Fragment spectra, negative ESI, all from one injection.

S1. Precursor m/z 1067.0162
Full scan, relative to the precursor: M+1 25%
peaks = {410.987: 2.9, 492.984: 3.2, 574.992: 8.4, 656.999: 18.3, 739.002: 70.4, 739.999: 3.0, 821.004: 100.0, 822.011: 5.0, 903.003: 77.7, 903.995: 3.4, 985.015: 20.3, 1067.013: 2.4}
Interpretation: Probably not a sample metabolite as such: salt cluster ion, C24H39O28Na11K-. Confidence 0.70. Elutes at 313 s.

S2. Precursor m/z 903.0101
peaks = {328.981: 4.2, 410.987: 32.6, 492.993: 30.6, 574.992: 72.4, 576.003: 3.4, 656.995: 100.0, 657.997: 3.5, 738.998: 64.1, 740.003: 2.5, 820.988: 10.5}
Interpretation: Probably not a sample metabolite as such: salt cluster ion, C20H31O22F3Na8K-. Confidence 0.91. Elutes at 319 s.

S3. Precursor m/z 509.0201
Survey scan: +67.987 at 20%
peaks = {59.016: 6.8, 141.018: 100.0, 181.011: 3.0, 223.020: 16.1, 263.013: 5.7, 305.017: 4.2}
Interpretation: Probably not a sample metabolite as such: salt cluster ion, C12H19O13Na6-. Confidence 0.65. Elutes at 320 s.

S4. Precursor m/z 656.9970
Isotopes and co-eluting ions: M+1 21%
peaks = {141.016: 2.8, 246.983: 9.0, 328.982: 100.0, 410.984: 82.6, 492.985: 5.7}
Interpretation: Likely inorganic or metal-containing ion. Confidence 0.80. Elutes at 321 s.

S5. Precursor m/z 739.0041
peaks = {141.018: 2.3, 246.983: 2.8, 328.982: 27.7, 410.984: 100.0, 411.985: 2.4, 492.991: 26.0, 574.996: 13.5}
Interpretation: Probably not a sample metabolite as such: salt cluster ion, C14H23N2O21Na8-. Confidence 0.92. Elutes at 321 s.

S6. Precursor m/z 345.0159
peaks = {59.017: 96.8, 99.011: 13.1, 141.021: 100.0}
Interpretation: Probably not a sample metabolite as such: salt cluster ion, C8H13O9Na4-. Confidence 0.91. Elutes at 323 s.

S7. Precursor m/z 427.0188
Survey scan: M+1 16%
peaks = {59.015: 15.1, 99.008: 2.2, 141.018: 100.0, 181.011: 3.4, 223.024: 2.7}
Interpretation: Probably not a sample metabolite as such: salt cluster ion, C10H16O11Na5-. Confidence 0.88. Elutes at 324 s.

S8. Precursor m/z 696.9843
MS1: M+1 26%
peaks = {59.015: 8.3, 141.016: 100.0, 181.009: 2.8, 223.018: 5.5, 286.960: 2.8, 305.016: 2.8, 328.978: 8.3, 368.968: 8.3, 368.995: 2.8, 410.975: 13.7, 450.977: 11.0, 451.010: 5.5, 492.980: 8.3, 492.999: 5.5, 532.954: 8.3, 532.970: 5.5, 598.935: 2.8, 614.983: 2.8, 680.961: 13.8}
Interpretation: Likely inorganic or metal-containing ion. This scan alone may not settle the call. Confidence 0.78. Elutes at 324 s.

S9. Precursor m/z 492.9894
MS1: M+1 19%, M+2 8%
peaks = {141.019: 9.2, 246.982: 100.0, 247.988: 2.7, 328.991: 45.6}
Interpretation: Likely inorganic or metal-containing ion. Confidence 0.80. Elutes at 324 s.

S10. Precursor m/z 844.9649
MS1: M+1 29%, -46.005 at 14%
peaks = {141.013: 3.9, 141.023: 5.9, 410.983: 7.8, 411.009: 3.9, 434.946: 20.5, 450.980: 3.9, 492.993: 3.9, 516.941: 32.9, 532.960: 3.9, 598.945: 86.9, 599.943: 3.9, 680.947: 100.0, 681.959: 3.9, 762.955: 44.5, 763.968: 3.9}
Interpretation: Probably not a sample metabolite as such: salt cluster ion, C18H30O22PNa6K2-. This scan alone may not settle the call. Confidence 0.90. Elutes at 325 s.

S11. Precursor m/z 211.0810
peaks = {44.999: (33.3, "CHO2-"), 59.014: (33.3, "C2H3O2-"), 71.013: (100.0, "C3H3O2-"), 78.965: 33.3, 85.027: 33.3, 89.022: 33.3}
Interpretation: Tentatively Perseitol, OCC(O)C(O)C(O)C(O)C(O)CO (C7H16O7, [M-H]-). Confidence 0.52. Elutes at 325 s.
Ranked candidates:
Perseitol, OCC(O)C(O)C(O)C(O)C(O)CO as [M-H]-: 0.52
Fucitol, CC(O)C(O)C(O)C(O)CO as [M+HCOO]-: 0.06
not listed: 0.42

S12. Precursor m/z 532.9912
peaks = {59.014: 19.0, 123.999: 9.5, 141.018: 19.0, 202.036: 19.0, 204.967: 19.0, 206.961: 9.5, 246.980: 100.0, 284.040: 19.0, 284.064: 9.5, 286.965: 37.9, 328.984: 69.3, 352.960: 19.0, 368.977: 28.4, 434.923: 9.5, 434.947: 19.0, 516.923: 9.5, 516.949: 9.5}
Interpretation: Likely inorganic or metal-containing ion. Confidence 0.65. Elutes at 325 s.

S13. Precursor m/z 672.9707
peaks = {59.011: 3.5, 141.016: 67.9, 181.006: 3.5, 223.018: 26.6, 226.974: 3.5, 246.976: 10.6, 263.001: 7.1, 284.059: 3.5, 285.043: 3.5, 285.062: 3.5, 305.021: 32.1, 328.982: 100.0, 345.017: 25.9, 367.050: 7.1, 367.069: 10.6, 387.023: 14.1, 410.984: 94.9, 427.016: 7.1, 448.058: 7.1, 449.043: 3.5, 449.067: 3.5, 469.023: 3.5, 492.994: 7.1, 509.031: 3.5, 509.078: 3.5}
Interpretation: Probably not a sample metabolite as such: salt cluster ion, C12H20N2O19Na6K-. Confidence 0.74. The spectrum may be mixed. Elutes at 325 s.

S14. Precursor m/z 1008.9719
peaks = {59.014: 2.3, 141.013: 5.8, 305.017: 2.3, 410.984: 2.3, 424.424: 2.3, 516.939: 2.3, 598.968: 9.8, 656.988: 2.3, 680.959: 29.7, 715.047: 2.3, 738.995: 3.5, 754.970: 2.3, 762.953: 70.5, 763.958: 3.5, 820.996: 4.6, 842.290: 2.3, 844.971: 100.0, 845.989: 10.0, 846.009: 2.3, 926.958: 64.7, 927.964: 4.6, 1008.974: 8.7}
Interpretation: Probably not a sample metabolite as such: salt cluster ion, C22H36O26PNa8K2-. Confidence 0.90. Elutes at 325 s.

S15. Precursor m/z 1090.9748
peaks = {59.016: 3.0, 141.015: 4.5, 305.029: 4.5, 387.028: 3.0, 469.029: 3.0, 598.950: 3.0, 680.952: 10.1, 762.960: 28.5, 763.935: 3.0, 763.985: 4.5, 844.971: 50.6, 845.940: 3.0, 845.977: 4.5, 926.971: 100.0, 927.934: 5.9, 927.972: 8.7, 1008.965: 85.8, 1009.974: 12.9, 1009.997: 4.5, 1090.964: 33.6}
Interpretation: Probably not a sample metabolite as such: salt cluster ion, C24H39O28PNa9K2-. Confidence 0.89. Elutes at 325 s.

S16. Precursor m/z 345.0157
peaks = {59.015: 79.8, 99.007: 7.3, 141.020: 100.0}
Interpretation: Probably not a sample metabolite as such: salt cluster ion, C8H13O9Na4-. This scan alone may not settle the call. Confidence 0.89. Elutes at 326 s.

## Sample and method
Species: Homo sapiens
Instrument: ABI Sciex 6600 TripleTOF
Study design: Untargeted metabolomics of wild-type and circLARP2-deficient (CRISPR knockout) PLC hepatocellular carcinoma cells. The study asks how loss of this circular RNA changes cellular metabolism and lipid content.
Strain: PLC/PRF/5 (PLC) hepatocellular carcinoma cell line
Material: Cultured cells
Genotype: circLARP2 knockout
Run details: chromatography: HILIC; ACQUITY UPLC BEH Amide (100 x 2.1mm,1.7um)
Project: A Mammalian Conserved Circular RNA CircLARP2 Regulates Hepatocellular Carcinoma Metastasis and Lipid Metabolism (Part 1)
